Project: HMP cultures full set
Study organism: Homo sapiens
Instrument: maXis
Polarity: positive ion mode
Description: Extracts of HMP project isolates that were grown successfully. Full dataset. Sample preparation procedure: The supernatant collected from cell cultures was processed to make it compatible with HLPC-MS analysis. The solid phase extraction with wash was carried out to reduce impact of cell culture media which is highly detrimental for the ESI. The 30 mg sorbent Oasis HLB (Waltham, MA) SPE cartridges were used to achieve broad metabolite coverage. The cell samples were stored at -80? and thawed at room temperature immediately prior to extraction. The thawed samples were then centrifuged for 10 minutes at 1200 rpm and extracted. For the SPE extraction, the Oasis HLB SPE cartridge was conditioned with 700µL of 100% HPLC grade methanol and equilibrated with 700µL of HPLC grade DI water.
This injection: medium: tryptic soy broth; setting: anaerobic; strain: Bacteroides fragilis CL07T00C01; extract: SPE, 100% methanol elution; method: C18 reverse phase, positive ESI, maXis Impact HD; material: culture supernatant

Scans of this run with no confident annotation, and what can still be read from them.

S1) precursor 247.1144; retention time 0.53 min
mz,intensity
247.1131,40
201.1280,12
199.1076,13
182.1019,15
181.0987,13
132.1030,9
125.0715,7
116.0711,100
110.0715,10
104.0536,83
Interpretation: Formula: undetermined. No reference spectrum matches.

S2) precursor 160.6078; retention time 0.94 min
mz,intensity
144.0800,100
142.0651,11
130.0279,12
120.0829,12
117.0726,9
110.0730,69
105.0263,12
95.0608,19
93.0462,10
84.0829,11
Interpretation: Formula: undetermined. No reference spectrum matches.

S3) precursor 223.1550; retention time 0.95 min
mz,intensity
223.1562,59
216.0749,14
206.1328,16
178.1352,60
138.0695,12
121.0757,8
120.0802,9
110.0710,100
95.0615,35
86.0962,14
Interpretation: Ion C11H19N4O+, likely [M+H]+ of C11H18N4O; structure open.

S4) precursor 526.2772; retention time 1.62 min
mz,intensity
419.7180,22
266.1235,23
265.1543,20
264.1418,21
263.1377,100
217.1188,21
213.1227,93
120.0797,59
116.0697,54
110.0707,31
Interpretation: By mass alone: 116.0697 C5H10NO2+. Formula: undetermined. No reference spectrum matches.

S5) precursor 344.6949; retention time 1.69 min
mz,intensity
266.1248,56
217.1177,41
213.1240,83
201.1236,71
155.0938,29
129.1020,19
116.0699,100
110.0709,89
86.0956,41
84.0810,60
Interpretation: By mass alone: 116.0699 C5H10NO2+, 86.0956 C5H12N+, 84.0810 C5H10N+. Possible markers: 86.0956 (leucine or isoleucine immonium), 84.0810 (lysine or pipecolate immonium). Formula: undetermined. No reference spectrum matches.

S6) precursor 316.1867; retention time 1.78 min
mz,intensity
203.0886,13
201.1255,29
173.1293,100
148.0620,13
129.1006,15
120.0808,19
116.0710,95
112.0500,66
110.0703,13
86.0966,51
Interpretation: Best ion formula, uncertain: C14H26N3O5+. Likely class: Carboxylic acids and derivatives. Estimated probability 0.64.
Ranked candidates for C14H25N3O5 [M+H]+: 0.14 Thr-Val-Pro, CC(C)C(NC(=O)C(N)C(C)O)C(=O)N1CCCC1C(=O)O; 0.12 Ser-Leu-Pro, CC(C)CC(NC(=O)C(N)CO)C(=O)N1CCCC1C(=O)O; 0.11 Ser-Ile-Pro, CCC(C)C(NC(=O)C(N)CO)C(=O)N1CCCC1C(=O)O; 0.09 Leu-Ser-Pro, CC(C)CC(N)C(=O)NC(CO)C(=O)N1CCCC1C(=O)O; 0.07 Ile-Ser-Pro, CCC(C)C(N)C(=O)NC(CO)C(=O)N1CCCC1C(=O)O; 0.47 none of these
Fragment ions: 201.1255 = C12H15N3+•; 173.1293 = C8H17N2O2+; 148.0620 = C8H8N2O+•; 129.1006 = C6H13N2O+; 120.0808 = C8H10N+; 116.0710 = C5H10NO2+; 112.0500 = C4H6N3O+; 110.0703 = C5H8N3+; 86.0966 = C5H12N+

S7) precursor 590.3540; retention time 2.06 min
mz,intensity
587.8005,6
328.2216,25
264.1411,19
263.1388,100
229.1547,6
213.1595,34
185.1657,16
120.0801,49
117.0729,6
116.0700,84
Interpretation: By mass alone: 120.0801 C8H10N+, 116.0700 C5H10NO2+. Possible markers: 120.0801 (phenylalanine immonium). Formula: undetermined. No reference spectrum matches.

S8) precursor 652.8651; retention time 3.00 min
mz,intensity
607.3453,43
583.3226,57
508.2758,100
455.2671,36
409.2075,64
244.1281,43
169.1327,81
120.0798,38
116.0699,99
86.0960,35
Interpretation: By mass alone: 116.0699 C5H10NO2+, 86.0960 C5H12N+. Possible markers: 86.0960 (leucine or isoleucine immonium). Formula: undetermined. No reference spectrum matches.

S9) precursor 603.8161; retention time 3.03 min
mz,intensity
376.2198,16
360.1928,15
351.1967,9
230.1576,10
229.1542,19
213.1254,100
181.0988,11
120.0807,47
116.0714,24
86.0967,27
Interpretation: By mass alone: 120.0807 C8H10N+, 116.0714 C5H10NO2+, 86.0967 C5H12N+. Possible markers: 120.0807 (phenylalanine immonium), 86.0967 (leucine or isoleucine immonium). Formula: undetermined. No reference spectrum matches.

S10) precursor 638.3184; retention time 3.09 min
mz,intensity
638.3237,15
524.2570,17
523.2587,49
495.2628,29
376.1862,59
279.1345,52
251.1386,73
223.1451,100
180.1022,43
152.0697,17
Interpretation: Ion C33H44N5O8+, likely [M+H]+ of C33H43N5O8; structure open. Estimated probability 0.82.
Fragment ions: 638.3237 = precursor; 524.2570 = C32H34N3O4+; 495.2628 = C32H35N2O3+; 376.1862 = C19H26N3O5+; 279.1345 = C14H19N2O4+; 251.1386 = C13H19N2O3+; 223.1451 = C12H19N2O2+; 180.1022 = C10H14NO2+; 152.0697 = C8H10NO2+

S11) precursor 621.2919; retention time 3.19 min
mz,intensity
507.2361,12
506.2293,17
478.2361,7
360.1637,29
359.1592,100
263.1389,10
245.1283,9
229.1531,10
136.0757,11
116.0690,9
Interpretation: Ion C33H41N4O8+, likely [M+H]+ of C33H40N4O8; structure open. Likely class: Carboxylic acids and derivatives. This scan alone may not settle the call. Estimated probability 0.86.
Fragment ions: 506.2293 = C28H32N3O6+; 478.2361 = C32H32NO3+; 359.1592 = C19H23N2O5+; 263.1389 = C14H19N2O3+; 245.1283 = C14H17N2O2+; 229.1531 = C11H21N2O3+; 136.0757 = C8H10NO+

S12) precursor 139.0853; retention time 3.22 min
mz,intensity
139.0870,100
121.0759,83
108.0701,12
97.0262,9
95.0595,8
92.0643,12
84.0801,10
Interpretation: Best ion formula, uncertain: C7H11N2O+. This scan alone may not settle the call. Estimated probability 0.78.
Ranked candidates for C7H10N2O [M+H]+: 0.11 3-(2-methyl-1H-imidazol-5-yl)prop-2-en-1-ol, Cc1ncc(C=CCO)[nH]1; 0.05 1-hydroxy-N,3-dimethylpyridin-2-imine, CN=c1c(C)cccn1O; 0.04 1-hydroxy-2,6-dimethylpyridin-4-imine, Cc1cc(=N)cc(C)n1O; 0.80 none of these
Fragment ions: 139.0870 = precursor; 121.0759 = C7H9N2+ (H2O lost); 95.0595 = C5H7N2+ (C2H4O lost); 84.0801 = C5H10N+ (C2HNO lost)

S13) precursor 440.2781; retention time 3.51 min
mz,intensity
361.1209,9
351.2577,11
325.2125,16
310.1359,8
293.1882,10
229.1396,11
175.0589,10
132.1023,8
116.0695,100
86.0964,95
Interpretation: Tentatively the lipid LPC 12:0 (C20H42NO7P, [M+H]+). This scan alone may not settle the call. Estimated probability 0.63.
Fragment ions: 325.2125 = C15H34O5P+; 293.1882 = C14H30O4P+; 132.1023 = C6H14NO2+; 116.0695 = C5H10NO2+; 86.0964 = C5H12N+

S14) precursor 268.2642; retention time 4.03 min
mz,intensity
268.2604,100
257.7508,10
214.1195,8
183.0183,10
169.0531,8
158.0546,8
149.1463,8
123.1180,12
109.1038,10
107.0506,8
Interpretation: Best ion formula, uncertain: C17H34NO+.

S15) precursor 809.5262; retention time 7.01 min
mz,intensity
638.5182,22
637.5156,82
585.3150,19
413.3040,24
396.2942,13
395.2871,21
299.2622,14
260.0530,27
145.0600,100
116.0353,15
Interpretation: Best ion formula, uncertain: C45H78O10P+.
